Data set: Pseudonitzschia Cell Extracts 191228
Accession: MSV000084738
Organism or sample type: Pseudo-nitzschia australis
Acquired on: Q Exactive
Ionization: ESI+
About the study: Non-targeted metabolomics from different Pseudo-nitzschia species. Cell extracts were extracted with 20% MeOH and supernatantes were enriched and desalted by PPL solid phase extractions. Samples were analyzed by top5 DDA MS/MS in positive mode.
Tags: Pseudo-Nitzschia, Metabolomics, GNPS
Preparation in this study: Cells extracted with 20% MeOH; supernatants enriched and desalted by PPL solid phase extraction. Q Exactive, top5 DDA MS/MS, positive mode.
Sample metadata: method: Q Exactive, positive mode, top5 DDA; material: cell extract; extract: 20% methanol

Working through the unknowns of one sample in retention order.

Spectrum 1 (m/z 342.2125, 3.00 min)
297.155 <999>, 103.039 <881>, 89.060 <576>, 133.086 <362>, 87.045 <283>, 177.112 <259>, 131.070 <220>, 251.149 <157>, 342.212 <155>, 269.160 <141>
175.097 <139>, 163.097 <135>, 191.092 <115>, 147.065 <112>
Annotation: Tentatively CCOC(=O)COCCOCCOCCOCCOCCO or a related isomer (C14H28O8, [M+NH4]+).
Structure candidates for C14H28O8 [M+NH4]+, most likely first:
  CCOC(=O)COCCOCCOCCOCCOCCO 42%
  something else 58%
Peaks:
  342.212 C14H32NO8+ precursor
  297.155 C12H25O8+
  269.160 C11H25O7+
  251.149 C11H23O6+
  177.112 C8H17O4+
  175.097 C8H15O4+
  163.097 C7H15O4+
  147.065 C6H11O4+
  133.086 C6H13O3+
  131.070 C6H11O3+
  103.039 C4H7O3+
  89.060 C4H9O2+
  87.045 C4H7O2+

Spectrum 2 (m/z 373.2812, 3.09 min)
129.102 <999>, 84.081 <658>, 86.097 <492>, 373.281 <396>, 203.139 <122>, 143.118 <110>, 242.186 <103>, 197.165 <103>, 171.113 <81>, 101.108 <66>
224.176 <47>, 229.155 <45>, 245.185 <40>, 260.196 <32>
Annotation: Tentatively Leu-Lys-Leu, CC(C)CC(N)C(=O)NC(CCCCN)C(=O)NC(CC(C)C)C(=O)O or a related isomer (C18H36N4O4, [M+H]+).
Peaks:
  373.281 C18H37N4O4+ precursor
  242.186 C12H24N3O2+
  229.155 C11H21N2O3+
  224.176 C12H22N3O+
  203.139 C9H19N2O3+
  197.165 C11H21N2O+
  171.113 C8H15N2O2+
  143.118 C7H15N2O+
  129.102 C6H13N2O+
  101.108 C5H13N2+
  86.097 C5H12N+
  84.081 C5H10N+

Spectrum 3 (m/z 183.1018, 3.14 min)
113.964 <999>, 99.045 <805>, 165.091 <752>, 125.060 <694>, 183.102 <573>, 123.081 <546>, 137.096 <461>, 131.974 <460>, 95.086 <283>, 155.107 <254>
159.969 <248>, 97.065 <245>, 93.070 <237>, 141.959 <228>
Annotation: Likely formula C10H14O3 ([M+H]+, ion C10H15O3+).
Peaks:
  183.102 C10H15O3+ precursor
  165.091 C10H13O2+
  155.107 C9H15O2+
  137.096 C9H13O+
  125.060 C7H9O2+
  123.081 C8H11O+
  99.045 C5H7O2+
  97.065 C6H9O+
  95.086 C7H11+
  93.070 C7H9+

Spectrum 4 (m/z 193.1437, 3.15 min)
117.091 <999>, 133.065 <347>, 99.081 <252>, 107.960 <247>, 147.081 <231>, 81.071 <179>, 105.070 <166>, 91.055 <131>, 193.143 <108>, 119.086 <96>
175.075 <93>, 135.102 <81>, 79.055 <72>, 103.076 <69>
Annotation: Likely formula C9H20O4 ([M+H]+, ion C9H21O4+).
Peaks:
  193.143 C9H21O4+ precursor
  135.102 C6H15O3+
  117.091 C6H13O2+
  105.070 C8H9+
  103.076 C5H11O2+
  99.081 C6H11O+
  91.055 C7H7+
  81.071 C6H9+
  79.055 C6H7+

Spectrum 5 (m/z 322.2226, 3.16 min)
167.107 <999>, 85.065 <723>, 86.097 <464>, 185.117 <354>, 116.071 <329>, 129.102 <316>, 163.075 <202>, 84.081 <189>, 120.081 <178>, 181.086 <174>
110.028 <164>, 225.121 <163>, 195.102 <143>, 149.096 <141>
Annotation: Composition C15H32NO6+; not identified further. A better scan would help confirm this.
Peaks:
  167.107 C10H15O2+
  163.075 C10H11O2+
  149.096 C10H13O+
  85.065 C5H9O+

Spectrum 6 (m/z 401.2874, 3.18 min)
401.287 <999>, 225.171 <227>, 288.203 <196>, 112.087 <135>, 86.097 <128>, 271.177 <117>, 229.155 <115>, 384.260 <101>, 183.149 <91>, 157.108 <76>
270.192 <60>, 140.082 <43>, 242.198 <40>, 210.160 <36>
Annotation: Likely isoleucylleucylarginine, CCC(C)C(N)C(=O)NC(CC(C)C)C(=O)NC(CCCN=C(N)N)C(=O)O or a close isomer (C18H36N6O4, [M+H]+). Likely class: Polypeptides.
Peaks:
  401.287 C18H37N6O4+ precursor
  384.260 C18H34N5O4+
  288.203 C12H26N5O3+
  271.177 C12H23N4O3+
  270.192 C12H24N5O2+
  242.198 C11H24N5O+
  229.155 C11H21N2O3+
  225.171 C11H21N4O+
  210.160 C11H20N3O+
  183.149 C10H19N2O+
  157.108 C6H13N4O+
  140.082 C6H10N3O+
  112.087 C5H10N3+
  86.097 C5H12N+

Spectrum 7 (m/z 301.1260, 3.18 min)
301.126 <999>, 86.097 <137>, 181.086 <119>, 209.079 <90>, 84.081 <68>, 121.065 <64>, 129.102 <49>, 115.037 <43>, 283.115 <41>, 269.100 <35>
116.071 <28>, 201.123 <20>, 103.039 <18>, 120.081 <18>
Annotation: Losses from the precursor: H2O to 283.115, CH4O to 269.100. Low-mass fragments fit 129.102 C6H13N2O+, 121.065 C8H9O+, 120.081 C8H10N+, 116.071 C5H10NO2+, 103.039 C4H7O3+, 86.097 C5H12N+. Formula: undetermined. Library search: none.

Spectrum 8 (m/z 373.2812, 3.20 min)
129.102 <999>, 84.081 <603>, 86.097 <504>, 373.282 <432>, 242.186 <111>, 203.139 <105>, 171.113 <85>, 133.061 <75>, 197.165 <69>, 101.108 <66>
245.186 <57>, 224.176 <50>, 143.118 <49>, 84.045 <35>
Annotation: Tentatively Leu-Lys-Leu, CC(C)CC(N)C(=O)NC(CCCCN)C(=O)NC(CC(C)C)C(=O)O or a related isomer (C18H36N4O4, [M+H]+). Likely class: Polypeptides.
Peaks:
  373.282 C18H37N4O4+ precursor
  245.186 C12H25N2O3+
  242.186 C12H24N3O2+
  224.176 C12H22N3O+
  203.139 C9H19N2O3+
  197.165 C11H21N2O+
  171.113 C8H15N2O2+
  143.118 C7H15N2O+
  133.061 C4H9N2O3+
  129.102 C6H13N2O+
  101.108 C5H13N2+
  86.097 C5H12N+
  84.081 C5H10N+

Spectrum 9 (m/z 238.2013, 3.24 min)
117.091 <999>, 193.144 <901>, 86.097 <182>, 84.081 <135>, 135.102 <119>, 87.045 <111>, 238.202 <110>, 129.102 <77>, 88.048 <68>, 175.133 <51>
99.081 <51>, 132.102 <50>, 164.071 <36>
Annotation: Ion formula probably C11H28NO4+. Likely class: Organooxygen compounds.
Structure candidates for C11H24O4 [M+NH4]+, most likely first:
  1-[1-(1-ethoxypropan-2-yloxy)propan-2-yloxy]propan-2-ol, CCOCC(C)OCC(C)OCC(C)O 12%
  3-[3-(3-ethoxypropoxy)propoxy]propan-1-ol, CCOCCCOCCCOCCCO 5%
  something else 83%
Peaks:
  238.202 C11H28NO4+ precursor
  193.144 C9H21O4+
  175.133 C9H19O3+
  135.102 C6H15O3+
  117.091 C6H13O2+
  99.081 C6H11O+
  87.045 C4H7O2+

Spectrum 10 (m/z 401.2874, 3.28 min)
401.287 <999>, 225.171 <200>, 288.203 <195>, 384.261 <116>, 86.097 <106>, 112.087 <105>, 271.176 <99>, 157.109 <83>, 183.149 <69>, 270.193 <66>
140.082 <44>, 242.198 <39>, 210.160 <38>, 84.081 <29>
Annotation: Likely isoleucylleucylarginine, CCC(C)C(N)C(=O)NC(CC(C)C)C(=O)NC(CCCN=C(N)N)C(=O)O or a close isomer (C18H36N6O4, [M+H]+). Likely class: Polypeptides.
Peaks:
  401.287 C18H37N6O4+ precursor
  384.261 C18H34N5O4+
  288.203 C12H26N5O3+
  271.176 C12H23N4O3+
  270.193 C12H24N5O2+
  242.198 C11H24N5O+
  225.171 C11H21N4O+
  210.160 C11H20N3O+
  183.149 C10H19N2O+
  157.109 C6H13N4O+
  140.082 C6H10N3O+
  112.087 C5H10N3+
  86.097 C5H12N+
  84.081 C5H10N+

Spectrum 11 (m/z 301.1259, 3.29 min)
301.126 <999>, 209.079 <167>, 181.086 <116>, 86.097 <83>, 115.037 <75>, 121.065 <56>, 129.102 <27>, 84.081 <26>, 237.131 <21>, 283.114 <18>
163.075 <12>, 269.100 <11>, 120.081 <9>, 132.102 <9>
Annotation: Low-mass fragments fit 132.102 C6H14NO2+, 129.102 C6H13N2O+, 121.065 C8H9O+, 120.081 C8H10N+, 86.097 C5H12N+. Formula: undetermined. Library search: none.

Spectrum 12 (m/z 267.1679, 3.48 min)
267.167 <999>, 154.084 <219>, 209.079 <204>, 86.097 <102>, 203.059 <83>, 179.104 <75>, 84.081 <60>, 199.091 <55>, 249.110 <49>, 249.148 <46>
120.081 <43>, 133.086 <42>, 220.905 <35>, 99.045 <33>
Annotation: Tentatively Leucylleucine, CC(C)CC(N)C(=O)NC(CC(C)C)C(=O)O or a related isomer (C12H24N2O3, [M+Na]+). Likely class: Carboxylic acids and derivatives. This ion alone may not settle the call.
Peaks:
  267.167 C12H24N2NaO3+ precursor
  179.104 C9H16NaO2+
  154.084 C6H13NNaO2+
  120.081 C8H10N+
  99.045 C5H7O2+
  86.097 C5H12N+
  84.081 C5H10N+

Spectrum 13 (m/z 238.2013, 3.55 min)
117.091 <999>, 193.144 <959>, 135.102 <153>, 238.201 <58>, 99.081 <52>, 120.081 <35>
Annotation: Ion formula probably C11H28NO4+. Likely class: Organooxygen compounds.
Structure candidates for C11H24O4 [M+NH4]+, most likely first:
  1-[1-(1-ethoxypropan-2-yloxy)propan-2-yloxy]propan-2-ol, CCOCC(C)OCC(C)OCC(C)O 13%
  3-[3-(3-ethoxypropoxy)propoxy]propan-1-ol, CCOCCCOCCCOCCCO 5%
  something else 82%
Peaks:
  238.201 C11H28NO4+ precursor
  193.144 C9H21O4+
  135.102 C6H15O3+
  117.091 C6H13O2+
  99.081 C6H11O+

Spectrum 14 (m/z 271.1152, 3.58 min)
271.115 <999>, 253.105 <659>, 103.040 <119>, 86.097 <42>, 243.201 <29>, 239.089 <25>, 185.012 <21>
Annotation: Likely formula C11H20O6 ([M+Na]+, ion C11H20NaO6+).
Peaks:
  271.115 C11H20NaO6+ precursor
  253.105 C11H18NaO5+
  103.040 C4H7O3+

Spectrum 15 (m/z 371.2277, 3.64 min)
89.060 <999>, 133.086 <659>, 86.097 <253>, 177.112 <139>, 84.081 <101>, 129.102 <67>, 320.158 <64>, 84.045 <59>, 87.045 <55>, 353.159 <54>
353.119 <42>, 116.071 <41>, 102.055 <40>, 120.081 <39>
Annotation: Low-mass fragments fit 133.086 C6H13O3+, 129.102 C6H13N2O+, 89.060 C4H9O2+, 87.045 C4H7O2+, 86.097 C5H12N+, 84.081 C5H10N+, 84.045 C4H6NO+. Formula: undetermined. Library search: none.
